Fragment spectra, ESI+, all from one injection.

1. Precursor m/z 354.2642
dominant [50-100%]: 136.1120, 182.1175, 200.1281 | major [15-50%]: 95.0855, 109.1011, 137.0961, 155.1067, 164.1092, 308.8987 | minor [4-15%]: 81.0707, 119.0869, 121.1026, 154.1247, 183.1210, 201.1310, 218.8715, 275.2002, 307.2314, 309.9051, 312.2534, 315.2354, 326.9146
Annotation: Ion C20H36NO4+, likely [M+H]+ of C20H35NO4; structure open. Elutes at 5.5 min.
Fragment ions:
  m/z 312.2534 C18H34NO3+
  m/z 275.2002 C18H27O2+
  m/z 200.1281 C10H18NO3+
  m/z 182.1175 C10H16NO2+
  m/z 155.1067 C9H15O2+
  m/z 137.0961 C9H13O+
  m/z 136.1120 C9H14N+
  m/z 109.1011 C8H13+
  m/z 95.0855 C7H11+
  m/z 81.0707 C6H9+

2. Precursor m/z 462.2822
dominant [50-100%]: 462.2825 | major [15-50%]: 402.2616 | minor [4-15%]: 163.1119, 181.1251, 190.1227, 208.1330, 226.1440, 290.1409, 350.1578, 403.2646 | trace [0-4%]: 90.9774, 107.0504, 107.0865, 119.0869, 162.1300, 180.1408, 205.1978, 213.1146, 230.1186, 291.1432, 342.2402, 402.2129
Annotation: Ion C24H41NNaO6+, likely [M+Na]+ of C24H41NO6; structure open. This scan alone may not settle the call. Elutes at 5.5 min.
Fragment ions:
  m/z 462.2825 C24H41NNaO6+ (precursor)
  m/z 402.2616 C22H37NNaO4+
  m/z 350.1578 C16H25NNaO6+
  m/z 342.2402 C20H33NNaO2+
  m/z 230.1186 C14H16NO2+
  m/z 226.1440 C12H20NO3+
  m/z 208.1330 C12H18NO2+
  m/z 190.1227 C12H16NO+
  m/z 163.1119 C11H15O+
  m/z 107.0865 C8H11+

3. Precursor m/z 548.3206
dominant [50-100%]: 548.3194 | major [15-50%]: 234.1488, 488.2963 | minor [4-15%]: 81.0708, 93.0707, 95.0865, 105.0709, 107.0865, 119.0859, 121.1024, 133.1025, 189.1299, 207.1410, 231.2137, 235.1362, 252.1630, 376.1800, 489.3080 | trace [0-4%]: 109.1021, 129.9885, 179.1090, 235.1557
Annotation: Ion formula probably C28H47NNaO8+. This ion alone may not settle the call. Elutes at 5.5 min.
Fragment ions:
  m/z 548.3194 C28H47NNaO8+ (precursor)
  m/z 488.2963 C26H43NNaO6+
  m/z 235.1362 C17H17N+•
  m/z 234.1488 C14H20NO2+
  m/z 119.0859 C9H11+
  m/z 109.1021 C8H13+
  m/z 107.0865 C8H11+
  m/z 105.0709 C8H9+
  m/z 95.0865 C7H11+
  m/z 93.0707 C7H9+
  m/z 81.0708 C6H9+

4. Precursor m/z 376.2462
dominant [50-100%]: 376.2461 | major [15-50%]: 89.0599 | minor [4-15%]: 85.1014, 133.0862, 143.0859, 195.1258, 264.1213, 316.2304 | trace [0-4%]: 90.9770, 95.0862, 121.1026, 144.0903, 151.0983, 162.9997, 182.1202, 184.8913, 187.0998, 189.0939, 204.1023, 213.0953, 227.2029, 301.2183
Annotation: Ion C20H35NNaO4+, likely [M+Na]+ of C20H35NO4; structure open. Elutes at 5.5 min.
Fragment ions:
  m/z 376.2461 C20H35NNaO4+ (precursor)
  m/z 301.2183 C20H29O2+
  m/z 264.1213 C12H19NNaO4+
  m/z 204.1023 C12H14NO2+
  m/z 195.1258 C11H17NO2+•
  m/z 162.9997 C6H4NaO4+
  m/z 143.0859 C11H11+
  m/z 95.0862 C7H11+
  m/z 85.1014 C6H13+

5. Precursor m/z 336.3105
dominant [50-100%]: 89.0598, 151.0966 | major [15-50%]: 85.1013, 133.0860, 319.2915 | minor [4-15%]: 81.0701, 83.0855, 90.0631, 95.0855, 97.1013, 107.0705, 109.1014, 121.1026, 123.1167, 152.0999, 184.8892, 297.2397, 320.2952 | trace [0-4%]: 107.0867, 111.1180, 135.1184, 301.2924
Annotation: Tentatively Triethylene Glycol Monododecyl Ether, CCCCCCCCCCCCOCCOCCOCCO or a related isomer (C18H38O4, [M+NH4]+). Class: Organooxygen compounds. Elutes at 5.5 min.
Fragment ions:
  m/z 151.0966 C6H15O4+
  m/z 123.1167 C9H15+
  m/z 109.1014 C8H13+
  m/z 107.0705 C4H11O3+
  m/z 97.1013 C7H13+
  m/z 95.0855 C7H11+
  m/z 85.1013 C6H13+
  m/z 83.0855 C6H11+
  m/z 81.0701 C6H9+
Ranked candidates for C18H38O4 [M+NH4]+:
  Triethylene Glycol Monododecyl Ether, CCCCCCCCCCCCOCCOCCOCCO 68%
  2-[2-[2-(10-methylundecoxy)ethoxy]ethoxy]ethanol, CC(C)CCCCCCCCCOCCOCCOCCO 6%
  2-[2-[2-(3-methylundecoxy)ethoxy]ethoxy]ethanol, CCCCCCCCC(C)CCOCCOCCOCCO 5%
  2-[2-[2-(9-methylundecoxy)ethoxy]ethoxy]ethanol, CCC(C)CCCCCCCCOCCOCCOCCO 4%
  2-[2-[2-(5-methylundecoxy)ethoxy]ethoxy]ethanol, CCCCCCC(C)CCCCOCCOCCOCCO 3%
  other 14%

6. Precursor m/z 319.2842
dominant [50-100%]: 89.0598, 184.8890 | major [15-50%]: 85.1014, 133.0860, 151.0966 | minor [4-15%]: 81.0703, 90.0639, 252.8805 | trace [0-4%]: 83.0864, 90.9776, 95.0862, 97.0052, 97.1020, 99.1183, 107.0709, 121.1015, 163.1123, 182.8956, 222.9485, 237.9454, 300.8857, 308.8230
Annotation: The ion is C18H39O4+. Class: Organooxygen compounds. Elutes at 5.5 min.
Fragment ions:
  m/z 151.0966 C6H15O4+
  m/z 85.1014 C6H13+
  m/z 81.0703 C6H9+

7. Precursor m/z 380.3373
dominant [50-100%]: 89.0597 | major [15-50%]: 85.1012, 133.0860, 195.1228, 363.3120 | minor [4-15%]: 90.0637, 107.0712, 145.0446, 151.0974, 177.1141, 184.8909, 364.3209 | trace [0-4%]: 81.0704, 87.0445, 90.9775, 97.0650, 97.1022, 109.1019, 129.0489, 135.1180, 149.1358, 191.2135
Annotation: Likely 3,6,9,12-Tetraoxatetracosan-1-ol, CCCCCCCCCCCCOCCOCCOCCOCCO or a close isomer (C20H42O5, [M+NH4]+). Elutes at 5.5 min.
Fragment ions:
  m/z 363.3120 C20H43O5+
  m/z 195.1228 C8H19O5+
  m/z 151.0974 C6H15O4+
  m/z 107.0712 C4H11O3+
  m/z 85.1012 C6H13+
Ranked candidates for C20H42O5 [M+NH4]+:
  3,6,9,12-Tetraoxatetracosan-1-ol, CCCCCCCCCCCCOCCOCCOCCOCCO 80%
  other 20%

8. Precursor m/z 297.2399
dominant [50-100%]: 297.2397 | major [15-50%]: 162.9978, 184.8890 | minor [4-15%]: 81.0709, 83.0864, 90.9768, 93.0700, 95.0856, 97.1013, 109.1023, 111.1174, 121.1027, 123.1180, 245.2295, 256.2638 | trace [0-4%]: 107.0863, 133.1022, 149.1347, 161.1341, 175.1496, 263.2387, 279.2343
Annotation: Not annotated. Elutes at 5.5 min.

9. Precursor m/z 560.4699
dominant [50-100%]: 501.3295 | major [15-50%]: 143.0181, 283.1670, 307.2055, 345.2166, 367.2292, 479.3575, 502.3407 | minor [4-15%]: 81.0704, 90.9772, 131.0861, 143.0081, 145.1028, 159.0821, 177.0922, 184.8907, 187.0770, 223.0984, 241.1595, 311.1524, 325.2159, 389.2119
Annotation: Ion formula probably C32H66NO4S+. This scan alone may not settle the call. Much of the strong signal is not assigned to this ion. Elutes at 5.5 min.

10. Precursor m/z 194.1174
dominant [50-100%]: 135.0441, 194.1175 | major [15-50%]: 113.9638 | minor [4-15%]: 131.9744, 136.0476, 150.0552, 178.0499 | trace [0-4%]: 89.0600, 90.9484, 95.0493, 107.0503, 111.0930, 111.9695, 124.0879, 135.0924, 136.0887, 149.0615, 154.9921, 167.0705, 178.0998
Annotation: Ion C11H16NO2+, likely [M+H]+ of C11H15NO2; structure open. Elutes at 5.5 min.
Fragment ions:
  m/z 194.1175 C11H16NO2+ (precursor)
  m/z 150.0552 C8H8NO2+
  m/z 135.0441 C8H7O2+
  m/z 95.0493 C6H7O+

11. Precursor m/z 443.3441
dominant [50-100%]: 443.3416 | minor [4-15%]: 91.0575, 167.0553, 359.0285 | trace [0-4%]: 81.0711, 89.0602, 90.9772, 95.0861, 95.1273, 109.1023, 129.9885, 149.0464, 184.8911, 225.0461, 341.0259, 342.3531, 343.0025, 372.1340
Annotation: Reads as siloxane background ion. Elutes at 5.5 min.

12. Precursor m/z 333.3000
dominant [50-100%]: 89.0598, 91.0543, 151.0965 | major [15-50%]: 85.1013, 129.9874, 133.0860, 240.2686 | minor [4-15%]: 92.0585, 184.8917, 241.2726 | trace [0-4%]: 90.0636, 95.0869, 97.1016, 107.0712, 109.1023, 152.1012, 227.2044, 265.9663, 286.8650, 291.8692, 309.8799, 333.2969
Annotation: Tentatively 2-[2-(2-tridecoxyethoxy)ethoxy]ethanol, CCCCCCCCCCCCCOCCOCCOCCO or a related isomer (C19H40O4, [M+H]+). Class: Organooxygen compounds. Elutes at 5.6 min.
Fragment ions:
  m/z 333.2969 C19H41O4+ (precursor)
  m/z 151.0965 C6H15O4+
  m/z 91.0543 C7H7+
  m/z 85.1013 C6H13+
Ranked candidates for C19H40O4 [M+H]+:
  2-[2-(2-tridecoxyethoxy)ethoxy]ethanol, CCCCCCCCCCCCCOCCOCCOCCO 61%
  2-[2-[2-(11-methyldodecoxy)ethoxy]ethoxy]ethanol, CC(C)CCCCCCCCCCOCCOCCOCCO 4%
  other 35%

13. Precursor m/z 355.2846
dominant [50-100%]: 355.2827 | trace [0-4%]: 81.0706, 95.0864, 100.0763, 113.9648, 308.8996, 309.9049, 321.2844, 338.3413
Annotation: The ion is C21H39O4+. This scan alone may not settle the call. Elutes at 5.6 min.

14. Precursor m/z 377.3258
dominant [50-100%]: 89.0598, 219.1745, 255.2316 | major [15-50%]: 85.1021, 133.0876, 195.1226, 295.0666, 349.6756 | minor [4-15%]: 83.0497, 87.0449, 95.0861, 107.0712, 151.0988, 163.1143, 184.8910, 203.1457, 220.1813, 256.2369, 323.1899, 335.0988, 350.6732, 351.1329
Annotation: The ion is C21H45O5+. This scan alone may not settle the call. Much of the strong signal is not assigned to this ion. Elutes at 5.6 min.

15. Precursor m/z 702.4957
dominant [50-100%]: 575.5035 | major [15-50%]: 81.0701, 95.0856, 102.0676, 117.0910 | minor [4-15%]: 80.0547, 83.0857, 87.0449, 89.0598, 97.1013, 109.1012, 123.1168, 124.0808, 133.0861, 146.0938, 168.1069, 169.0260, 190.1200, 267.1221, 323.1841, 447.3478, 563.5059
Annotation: Ion formula probably C34H72NO13+. The call may need more than this one scan. Elutes at 5.6 min.

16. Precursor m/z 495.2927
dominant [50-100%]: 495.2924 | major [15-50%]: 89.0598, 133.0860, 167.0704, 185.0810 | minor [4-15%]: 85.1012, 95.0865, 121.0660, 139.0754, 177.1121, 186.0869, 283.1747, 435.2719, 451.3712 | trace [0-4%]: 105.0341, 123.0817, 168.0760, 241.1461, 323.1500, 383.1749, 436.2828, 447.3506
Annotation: Ion formula probably C25H44NaO8+. This scan alone may not settle the call. Elutes at 5.6 min.
Fragment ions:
  m/z 495.2924 C25H44NaO8+ (precursor)
  m/z 435.2719 C23H40NaO6+
  m/z 283.1747 C12H27O7+
  m/z 185.0810 C9H13O4+
  m/z 177.1121 C8H17O4+
  m/z 167.0704 C9H11O3+
  m/z 139.0754 C8H11O2+
  m/z 133.0860 C6H13O3+
  m/z 105.0341 C7H5O+
  m/z 95.0865 C7H11+
  m/z 89.0598 C4H9O2+
  m/z 85.1012 C6H13+

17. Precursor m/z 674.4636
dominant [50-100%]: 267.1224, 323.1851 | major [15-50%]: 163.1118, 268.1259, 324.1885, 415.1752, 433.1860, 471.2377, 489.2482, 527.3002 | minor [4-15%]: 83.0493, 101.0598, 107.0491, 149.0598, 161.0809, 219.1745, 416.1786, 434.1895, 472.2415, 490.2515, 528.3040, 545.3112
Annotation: Likely CC(C)(C)c1cc(CCC(=O)OCC(CO)(CO)COC(=O)CCc2cc(C(C)(C)C)c(O)c(C(C)(C)C)c2)cc(C(C)(C)C)c1O (C39H60O8, [M+NH4]+). Class: Benzene and substituted derivatives. Elutes at 5.6 min.
Fragment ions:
  m/z 545.3112 C31H45O8+
  m/z 489.2482 C27H37O8+
  m/z 433.1860 C23H29O8+
  m/z 323.1851 C18H27O5+
  m/z 267.1224 C14H19O5+
  m/z 219.1745 C15H23O+
  m/z 163.1118 C11H15O+
  m/z 161.0809 C7H13O4+
  m/z 149.0598 C9H9O2+
  m/z 107.0491 C7H7O+ hydroxybenzyl
  m/z 101.0598 C5H9O2+
  m/z 83.0493 C5H7O+
Ranked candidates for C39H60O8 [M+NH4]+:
  CC(C)(C)c1cc(CCC(=O)OCC(CO)(CO)COC(=O)CCc2cc(C(C)(C)C)c(O)c(C(C)(C)C)c2)cc(C(C)(C)C)c1O 76%
  other 24%

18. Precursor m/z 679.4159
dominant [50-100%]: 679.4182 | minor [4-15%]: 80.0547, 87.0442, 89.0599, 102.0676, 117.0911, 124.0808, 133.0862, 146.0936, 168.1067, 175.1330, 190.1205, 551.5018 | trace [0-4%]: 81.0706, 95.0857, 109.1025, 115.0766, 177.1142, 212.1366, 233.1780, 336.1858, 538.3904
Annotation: Ion C39H60NaO8+, likely [M+Na]+ of C39H60O8; structure open. This ion alone may not settle the call. Elutes at 5.6 min.
Fragment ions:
  m/z 679.4182 C39H60NaO8+ (precursor)
  m/z 175.1330 C9H19O3+
  m/z 117.0911 C6H13O2+
  m/z 95.0857 C7H11+
  m/z 87.0442 C4H7O2+
  m/z 81.0706 C6H9+

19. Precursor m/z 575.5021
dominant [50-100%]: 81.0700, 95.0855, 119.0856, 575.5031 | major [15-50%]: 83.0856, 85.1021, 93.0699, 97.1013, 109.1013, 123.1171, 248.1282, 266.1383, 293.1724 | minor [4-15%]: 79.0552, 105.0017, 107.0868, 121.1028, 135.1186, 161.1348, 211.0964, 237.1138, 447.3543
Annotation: Unassigned. Elutes at 5.6 min.

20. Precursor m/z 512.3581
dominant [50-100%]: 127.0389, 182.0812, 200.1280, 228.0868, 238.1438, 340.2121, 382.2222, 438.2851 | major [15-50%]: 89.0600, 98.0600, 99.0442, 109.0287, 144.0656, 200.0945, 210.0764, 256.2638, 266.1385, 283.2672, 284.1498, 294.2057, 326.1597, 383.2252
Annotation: Ion formula probably C28H50NO7+. Elutes at 5.6 min.
Fragment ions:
  m/z 438.2851 C24H40NO6+
  m/z 382.2222 C20H32NO6+
  m/z 340.2121 C18H30NO5+
  m/z 326.1597 C16H24NO6+
  m/z 294.2057 C17H28NO3+
  m/z 284.1498 C14H22NO5+
  m/z 266.1385 C14H20NO4+
  m/z 256.2638 C16H34NO+
  m/z 238.1438 C13H20NO3+
  m/z 228.0868 C10H14NO5+
  m/z 210.0764 C10H12NO4+
  m/z 200.1280 C10H18NO3+
  m/z 182.0812 C9H12NO3+
  m/z 144.0656 C6H10NO3+
  m/z 127.0389 C6H7O3+
  m/z 109.0287 C6H5O2+
  m/z 99.0442 C5H7O2+
  m/z 98.0600 C5H8NO+

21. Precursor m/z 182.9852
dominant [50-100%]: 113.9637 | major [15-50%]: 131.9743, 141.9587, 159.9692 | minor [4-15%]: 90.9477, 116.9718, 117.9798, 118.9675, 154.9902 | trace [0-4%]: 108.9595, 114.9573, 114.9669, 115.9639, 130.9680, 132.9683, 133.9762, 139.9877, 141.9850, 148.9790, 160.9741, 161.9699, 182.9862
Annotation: Reads as inorganic or metal-containing ion. Elutes at 5.7 min.

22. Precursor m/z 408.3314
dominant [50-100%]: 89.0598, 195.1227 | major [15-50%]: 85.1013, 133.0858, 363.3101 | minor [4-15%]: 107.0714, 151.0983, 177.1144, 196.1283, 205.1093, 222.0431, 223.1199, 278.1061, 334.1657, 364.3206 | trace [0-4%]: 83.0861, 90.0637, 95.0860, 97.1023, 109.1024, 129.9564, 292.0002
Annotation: Tentatively 2-[2-[2-(2-dodecoxyethoxy)ethoxy]ethoxy]ethyl formate, CCCCCCCCCCCCOCCOCCOCCOCCOC=O or a related isomer (C21H42O6, [M+NH4]+). Elutes at 5.7 min.
Fragment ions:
  m/z 363.3101 C20H43O5+
  m/z 195.1227 C8H19O5+
  m/z 107.0714 C4H11O3+
  m/z 85.1013 C6H13+
Ranked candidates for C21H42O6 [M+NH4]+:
  2-[2-[2-(2-dodecoxyethoxy)ethoxy]ethoxy]ethyl formate, CCCCCCCCCCCCOCCOCCOCCOCCOC=O 64%
  other 36%

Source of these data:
Sample origin: Zea mays
Mass spectrometer: Q-Exactive
Preparation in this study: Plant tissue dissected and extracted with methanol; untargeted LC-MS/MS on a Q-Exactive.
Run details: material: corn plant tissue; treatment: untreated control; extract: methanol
Study: Corn-Bacillus Interaction V
MassIVE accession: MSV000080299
